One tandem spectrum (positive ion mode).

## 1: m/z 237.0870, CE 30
55.055:9[C4H7+ (loss of C7H6N2O4)] 70.066:23[C4H8N+ (loss of C7H5NO4)] 76.040:14[C2H6NO2+ (loss of C9H7NO2)] 80.050:98[C5H6N+ (loss of C6H7NO4)] 83.050:7[C5H7O+ (loss of C6H6N2O3)] 84.081:14[C5H10N+ (loss of C6H3NO4)] 134.097:46[C9H12N+ (loss of C2HNO4)] 137.072:10[C7H9N2O+ (loss of C4H4O3)] 138.053:7 140.033:14 164.072:8[C9H10NO2+ (loss of C2H3NO2)] 191.082:7[C10H11N2O2+ (loss of CH2O2)] 191.119:11 192.067:12[C10H10NO3+ (loss of CH3NO)] 193.098:7[C10H13N2O2+ (loss of CO2)] 213.924:8 219.114:19 237.086:100[C11H13N2O4+ (precursor)]
Annotation?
Ion formula probably C11H13N2O4+. A better scan would help confirm this.

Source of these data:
Instrument: Thermo Orbitrap Exploris 480
Run details: clinical group: healthy control; material: feces; extract: 50% methanol, C18 solid phase extraction; chromatography: Reversed phase; CORTECS UPLC T3 (50 x 2.1mm, 1.6um); sample source: Fecal sample; condition: Control
Dataset: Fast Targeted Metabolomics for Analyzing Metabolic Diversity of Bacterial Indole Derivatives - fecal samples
